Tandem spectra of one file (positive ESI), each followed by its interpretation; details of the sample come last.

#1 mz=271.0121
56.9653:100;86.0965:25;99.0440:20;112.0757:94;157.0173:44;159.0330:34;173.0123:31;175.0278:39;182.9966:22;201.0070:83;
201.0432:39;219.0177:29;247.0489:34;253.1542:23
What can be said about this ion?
Reads as calcium adduct ion (CaC9H11O7+). tR 65 s.

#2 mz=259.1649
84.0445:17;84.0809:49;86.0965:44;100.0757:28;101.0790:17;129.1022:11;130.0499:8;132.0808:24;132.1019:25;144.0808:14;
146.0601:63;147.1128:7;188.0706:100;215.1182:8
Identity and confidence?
Tentative composition C12H23N2O4+. Another ion of the same compound would help confirm this. tR 65 s.
Peaks:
- 84.0445: C4H6NO+
- 84.0809: C5H10N+
- 86.0965: C5H12N+
- 100.0757: C5H10NO+
- 129.1022: C6H13N2O+
- 130.0499: C5H8NO3+
- 132.0808: C9H10N+
- 132.1019: C6H14NO2+
- 144.0808: C10H10N+
- 146.0601: C9H8NO+
- 147.1128: C6H15N2O2+

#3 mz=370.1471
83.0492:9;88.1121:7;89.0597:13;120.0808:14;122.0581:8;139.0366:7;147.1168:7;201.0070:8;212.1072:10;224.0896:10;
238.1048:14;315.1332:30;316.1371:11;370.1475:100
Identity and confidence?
Mass differences fit C5H8O4 to 238.1048, C6H10O4 to 224.0896. Fragments with one fitting formula: 147.1168 C11H15+, 120.0808 C8H10N+, 89.0597 C4H9O2+, 88.1121 C5H14N+, 83.0492 C5H7O+. Possible markers: 120.0808 (phenylalanine immonium), 89.0597 (polyethylene glycol unit). Formula: undetermined. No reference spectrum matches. tR 67 s.

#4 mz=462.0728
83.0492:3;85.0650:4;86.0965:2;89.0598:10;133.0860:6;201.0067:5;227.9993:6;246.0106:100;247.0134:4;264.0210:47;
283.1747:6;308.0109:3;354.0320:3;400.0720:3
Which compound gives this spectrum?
Fragments with one fitting formula: 89.0598 C4H9O2+. Ranked ion formulas (unconfirmed): C14H24NO12S2+, score 0.32. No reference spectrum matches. tR 67 s.

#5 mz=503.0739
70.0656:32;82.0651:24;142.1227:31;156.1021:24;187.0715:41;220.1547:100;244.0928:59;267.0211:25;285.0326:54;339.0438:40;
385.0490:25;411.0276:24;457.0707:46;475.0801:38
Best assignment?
Mass differences fit CO to 475.0801, CH2O2 to 457.0707. Fragments with one fitting formula: 156.1021 C8H14NO2+, 142.1227 C8H16NO+, 82.0651 C5H8N+, 70.0656 C4H8N+. Possible markers: 70.0656 (proline immonium). Formula: undetermined. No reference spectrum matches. tR 68 s.

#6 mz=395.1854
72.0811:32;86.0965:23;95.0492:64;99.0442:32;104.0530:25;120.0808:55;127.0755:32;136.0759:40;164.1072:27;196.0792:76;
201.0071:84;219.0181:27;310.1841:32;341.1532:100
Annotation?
Mass differences fit 3 H2O to 341.1532. Fragments with one fitting formula: 164.1072 C10H14NO+, 136.0759 C8H10NO+, 127.0755 C7H11O2+, 120.0808 C8H10N+, 99.0442 C5H7O2+, 95.0492 C6H7O+, 86.0965 C5H12N+, 72.0811 C4H10N+. Possible markers: 136.0759 (tyrosine immonium), 120.0808 (phenylalanine immonium), 86.0965 (leucine or isoleucine immonium). Formula: undetermined. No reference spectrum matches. tR 69 s.

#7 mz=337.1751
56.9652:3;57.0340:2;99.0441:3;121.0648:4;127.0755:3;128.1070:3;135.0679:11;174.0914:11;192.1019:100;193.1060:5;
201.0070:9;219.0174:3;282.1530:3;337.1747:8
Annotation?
Likely formula C17H24N2O5 ([M+H]+, ion C17H25N2O5+). Class: Carboxylic acids and derivatives. tR 70 s.
Peaks:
- 135.0679: C8H9NO+•
- 174.0914: C11H12NO+
- 192.1019: C11H14NO2+
- 337.1747: precursor

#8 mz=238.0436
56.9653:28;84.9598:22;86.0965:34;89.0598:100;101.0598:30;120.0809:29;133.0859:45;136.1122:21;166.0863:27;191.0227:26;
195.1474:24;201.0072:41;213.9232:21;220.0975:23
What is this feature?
Formula: undetermined. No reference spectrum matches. tR 73 s.

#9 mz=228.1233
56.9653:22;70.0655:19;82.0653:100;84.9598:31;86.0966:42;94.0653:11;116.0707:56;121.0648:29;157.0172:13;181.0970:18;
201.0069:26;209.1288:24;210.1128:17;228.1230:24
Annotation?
Tentative composition C11H18NO4+. Class: Carboxylic acids and derivatives. tR 73 s.
Peaks:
- 70.0655: C4H8N+
- 82.0653: C5H8N+
- 86.0966: C5H12N+
- 94.0653: C6H8N+
- 116.0707: C5H10NO2+
- 121.0648: C8H9O+
- 210.1128: C11H16NO3+ (H2O lost)
- 228.1230: precursor

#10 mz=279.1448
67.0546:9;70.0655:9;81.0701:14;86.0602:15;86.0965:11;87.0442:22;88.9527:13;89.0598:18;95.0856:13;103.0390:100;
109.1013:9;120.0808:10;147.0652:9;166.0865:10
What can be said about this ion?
Fragments with one fitting formula: 120.0808 C8H10N+, 109.1013 C8H13+, 103.0390 C4H7O3+, 95.0856 C7H11+, 89.0598 C4H9O2+, 87.0442 C4H7O2+, 86.0965 C5H12N+, 86.0602 C4H8NO+, 81.0701 C6H9+, 70.0655 C4H8N+, 67.0546 C5H7+. Possible markers: 89.0598 (polyethylene glycol unit). Ranked ion formulas (unconfirmed): C13H19N4O3+, score 0.34. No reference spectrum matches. tR 73 s.

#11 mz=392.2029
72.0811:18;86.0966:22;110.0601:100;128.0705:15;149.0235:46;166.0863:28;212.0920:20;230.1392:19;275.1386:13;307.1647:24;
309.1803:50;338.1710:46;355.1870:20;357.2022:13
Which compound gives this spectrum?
Mass differences fit 3 H2O to 338.1710. Fragments with one fitting formula: 128.0705 C6H10NO2+, 110.0601 C6H8NO+, 86.0966 C5H12N+, 72.0811 C4H10N+. Possible markers: 86.0966 (leucine or isoleucine immonium). Ranked ion formulas (unconfirmed): C16H30N3O8+, score 0.42. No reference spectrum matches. tR 73 s.

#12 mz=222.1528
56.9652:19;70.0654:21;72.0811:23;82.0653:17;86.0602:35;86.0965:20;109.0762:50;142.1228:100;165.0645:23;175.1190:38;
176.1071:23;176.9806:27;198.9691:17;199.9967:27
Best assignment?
Fragments with one fitting formula: 86.0965 C5H12N+, 72.0811 C4H10N+. Possible markers: 86.0965 (leucine or isoleucine immonium). Formula: undetermined. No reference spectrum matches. tR 74 s.

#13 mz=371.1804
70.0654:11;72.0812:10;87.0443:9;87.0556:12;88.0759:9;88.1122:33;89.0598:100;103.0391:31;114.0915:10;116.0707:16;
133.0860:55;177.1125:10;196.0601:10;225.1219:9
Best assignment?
Tentative composition C17H27N2O7+. Another ion of the same compound would help confirm this. tR 74 s.
Peaks:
- 70.0654: C4H8N+
- 72.0812: C4H10N+
- 87.0443: C4H7O2+
- 87.0556: C3H7N2O+
- 88.0759: C4H10NO+
- 88.1122: C5H14N+
- 89.0598: C4H9O2+
- 103.0391: C4H7O3+
- 114.0915: C6H12NO+
- 116.0707: C5H10NO2+
- 177.1125: C8H17O4+
- 196.0601: C9H10NO4+

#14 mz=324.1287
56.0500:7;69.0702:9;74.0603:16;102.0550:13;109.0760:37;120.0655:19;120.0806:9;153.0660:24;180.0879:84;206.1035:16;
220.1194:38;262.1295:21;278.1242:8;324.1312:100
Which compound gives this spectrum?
Fragments with one fitting formula: 153.0660 C7H9N2O2+, 120.0806 C8H10N+, 120.0655 C4H10NO3+, 109.0760 C6H9N2+, 102.0550 C4H8NO2+, 74.0603 C3H8NO+, 69.0702 C5H9+, 56.0500 C3H6N+. Ranked ion formulas (unconfirmed): C13H18N5O5+, score 0.12. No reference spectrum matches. tR 78 s.

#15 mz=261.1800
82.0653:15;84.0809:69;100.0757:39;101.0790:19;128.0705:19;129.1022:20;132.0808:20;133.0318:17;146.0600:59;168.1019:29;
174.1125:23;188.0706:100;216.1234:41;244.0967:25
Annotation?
Tentative composition C12H25N2O4+. tR 79 s.
Peaks:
- 82.0653: C5H8N+
- 84.0809: C5H10N+
- 100.0757: C5H10NO+
- 128.0705: C6H10NO2+
- 129.1022: C6H13N2O+
- 132.0808: C9H10N+
- 168.1019: C9H14NO2+ (C3H11NO2 lost)
- 174.1125: C8H16NO3+ (C4H9NO lost)
- 216.1234: C10H18NO4+ (C2H7N lost)

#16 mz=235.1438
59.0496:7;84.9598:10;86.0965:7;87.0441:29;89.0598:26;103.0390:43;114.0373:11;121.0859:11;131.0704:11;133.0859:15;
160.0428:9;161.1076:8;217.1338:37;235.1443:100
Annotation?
Tentative composition C13H19N2O2+. tR 81 s.

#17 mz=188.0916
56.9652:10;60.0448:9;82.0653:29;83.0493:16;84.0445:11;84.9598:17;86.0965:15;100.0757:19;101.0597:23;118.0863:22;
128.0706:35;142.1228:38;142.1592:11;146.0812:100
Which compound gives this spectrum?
Likely formula C8H13NO4 ([M+H]+, ion C8H14NO4+). tR 82 s.
Peaks:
- 60.0448: C2H6NO+
- 82.0653: C5H8N+
- 83.0493: C5H7O+
- 84.0445: C4H6NO+
- 86.0965: C5H12N+
- 100.0757: C5H10NO+ (C3H4O3 lost)
- 101.0597: C5H9O2+ (C3H5NO2 lost)
- 118.0863: C5H12NO2+ (C3H2O2 lost)
- 128.0706: C6H10NO2+ (C2H4O2 lost)
- 146.0812: C6H12NO3+ (C2H2O lost)

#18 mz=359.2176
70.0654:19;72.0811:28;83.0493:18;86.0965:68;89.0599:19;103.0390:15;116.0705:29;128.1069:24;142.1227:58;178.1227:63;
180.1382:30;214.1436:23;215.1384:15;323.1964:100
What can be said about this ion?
Mass differences fit 2 H2O to 323.1964. Ranked ion formulas (unconfirmed): C17H31N2O6+, score 0.65. Top candidate: [M+H]+ of C17H30N2O6. Assuming C17H31N2O6+: main product ions: 323.1964 C17H27N2O4+, 215.1384 C10H19N2O3+, 214.1436 C11H20NO3+, 180.1382 C11H18NO+, 178.1227 C11H16NO+, 142.1227 C8H16NO+, 128.1069 C7H14NO+, 116.0705 C5H10NO2+, 103.0390 C4H7O3+, 89.0599 C4H9O2+, 86.0965 C5H12N+, 83.0493 C5H7O+, 72.0811 C4H10N+, 70.0654 C4H8N+. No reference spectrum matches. tR 83 s.

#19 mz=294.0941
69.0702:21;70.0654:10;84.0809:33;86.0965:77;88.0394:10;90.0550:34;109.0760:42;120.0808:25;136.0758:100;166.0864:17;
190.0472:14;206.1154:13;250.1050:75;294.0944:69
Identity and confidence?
Mass differences fit CO2 to 250.1050. Fragments with one fitting formula: 136.0758 C8H10NO+, 120.0808 C8H10N+, 90.0550 C3H8NO2+, 88.0394 C3H6NO2+, 86.0965 C5H12N+, 84.0809 C5H10N+, 70.0654 C4H8N+, 69.0702 C5H9+. Possible markers: 136.0758 (tyrosine immonium), 120.0808 (phenylalanine immonium), 86.0965 (leucine or isoleucine immonium). Ranked ion formulas (unconfirmed): C12H17NNaO6+, score 0.08. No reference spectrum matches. tR 83 s.

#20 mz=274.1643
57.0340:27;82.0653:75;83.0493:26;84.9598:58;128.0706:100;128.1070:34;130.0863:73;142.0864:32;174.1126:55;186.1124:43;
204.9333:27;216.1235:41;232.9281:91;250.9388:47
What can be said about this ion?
Tentative composition C13H24NO5+. This spectrum alone may not be enough to confirm it. tR 84 s.
Peaks:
- 57.0340: C3H5O+
- 82.0653: C5H8N+
- 83.0493: C5H7O+
- 128.0706: C6H10NO2+
- 128.1070: C7H14NO+
- 130.0863: C6H12NO2+
- 142.0864: C7H12NO2+
- 174.1126: C8H16NO3+
- 186.1124: C9H16NO3+ (C4H8O2 lost)
- 216.1235: C10H18NO4+ (C3H6O lost)

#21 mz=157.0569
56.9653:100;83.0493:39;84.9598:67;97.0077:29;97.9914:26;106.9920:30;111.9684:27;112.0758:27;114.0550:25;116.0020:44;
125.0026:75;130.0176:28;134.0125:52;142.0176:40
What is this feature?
Fragments with one fitting formula: 112.0758 C6H10NO+, 83.0493 C5H7O+. Formula: undetermined. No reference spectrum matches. tR 87 s.

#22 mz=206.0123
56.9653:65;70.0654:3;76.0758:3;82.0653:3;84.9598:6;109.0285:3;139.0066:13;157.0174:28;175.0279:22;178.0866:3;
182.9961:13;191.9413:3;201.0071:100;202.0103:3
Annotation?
Reads as calcium adduct ion (CaC8H8NO3+). tR 93 s.

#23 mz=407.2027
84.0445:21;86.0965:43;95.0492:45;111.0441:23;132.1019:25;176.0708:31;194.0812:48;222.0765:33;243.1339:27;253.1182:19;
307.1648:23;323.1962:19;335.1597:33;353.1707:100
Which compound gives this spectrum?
Likely formula C17H30N2O9 ([M+H]+, ion C17H31N2O9+). tR 94 s.
Peaks:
- 84.0445: C4H6NO+
- 86.0965: C5H12N+
- 95.0492: C6H7O+
- 111.0441: C6H7O2+
- 132.1019: C6H14NO2+
- 176.0708: C10H10NO2+
- 194.0812: C10H12NO3+
- 222.0765: C11H12NO4+
- 243.1339: C11H19N2O4+
- 307.1648: C16H23N2O4+
- 335.1597: C17H23N2O5+ (H8O4 lost)
- 353.1707: C17H25N2O6+ (3 H2O lost)

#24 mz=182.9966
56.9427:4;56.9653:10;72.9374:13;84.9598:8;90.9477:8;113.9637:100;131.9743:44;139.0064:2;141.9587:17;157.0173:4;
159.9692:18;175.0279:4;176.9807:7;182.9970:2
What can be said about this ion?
Reads as iron adduct ion (FeC4H7N4O+). tR 95 s.

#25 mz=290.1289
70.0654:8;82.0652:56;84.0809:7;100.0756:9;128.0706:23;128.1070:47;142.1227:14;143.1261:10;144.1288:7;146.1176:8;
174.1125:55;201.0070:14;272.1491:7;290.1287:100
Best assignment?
Fragments with one fitting formula: 100.0756 C5H10NO+, 84.0809 C5H10N+, 82.0652 C5H8N+, 70.0654 C4H8N+. Formula: undetermined. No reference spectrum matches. tR 97 s.

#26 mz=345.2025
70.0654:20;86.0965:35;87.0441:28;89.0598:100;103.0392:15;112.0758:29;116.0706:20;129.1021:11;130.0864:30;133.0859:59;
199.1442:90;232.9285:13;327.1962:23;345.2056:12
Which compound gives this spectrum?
Tentative composition C16H29N2O6+. This spectrum alone may not be enough to confirm it. tR 97 s.
Peaks:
- 70.0654: C4H8N+
- 86.0965: C5H12N+
- 87.0441: C4H7O2+
- 89.0598: C4H9O2+
- 103.0392: C4H7O3+
- 112.0758: C6H10NO+
- 116.0706: C5H10NO2+
- 129.1021: C6H13N2O+
- 130.0864: C6H12NO2+
- 199.1442: C10H19N2O2+
- 345.2056: precursor

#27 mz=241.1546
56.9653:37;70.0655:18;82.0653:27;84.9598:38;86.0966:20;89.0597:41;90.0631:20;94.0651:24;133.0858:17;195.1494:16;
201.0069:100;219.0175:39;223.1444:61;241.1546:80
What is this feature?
Tentative composition C12H21N2O3+. tR 98 s.

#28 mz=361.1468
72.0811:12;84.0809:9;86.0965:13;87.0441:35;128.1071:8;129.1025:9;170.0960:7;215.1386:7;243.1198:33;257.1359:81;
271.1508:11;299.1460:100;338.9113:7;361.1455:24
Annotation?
Fragments with one fitting formula: 170.0960 C12H12N+, 129.1025 C6H13N2O+, 128.1071 C7H14NO+, 87.0441 C4H7O2+, 86.0965 C5H12N+, 84.0809 C5H10N+, 72.0811 C4H10N+. Formula: undetermined. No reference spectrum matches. tR 100 s.

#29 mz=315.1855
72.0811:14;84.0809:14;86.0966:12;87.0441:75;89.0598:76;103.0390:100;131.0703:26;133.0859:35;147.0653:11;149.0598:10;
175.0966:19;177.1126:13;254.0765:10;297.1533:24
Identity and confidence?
Fragments with one fitting formula: 103.0390 C4H7O3+, 89.0598 C4H9O2+, 87.0441 C4H7O2+, 86.0966 C5H12N+, 84.0809 C5H10N+, 72.0811 C4H10N+. Possible markers: 89.0598 (polyethylene glycol unit). Formula: undetermined. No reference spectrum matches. tR 100 s.

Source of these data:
Organism or sample type: Homo sapiens
MS platform: Q Exactive
Study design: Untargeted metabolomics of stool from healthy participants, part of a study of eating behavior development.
This injection: material: stool; clinical group: healthy; method: C18 RP-UHPLC, Q Exactive, positive mode; extract: ethanol-water (9:1)
Project: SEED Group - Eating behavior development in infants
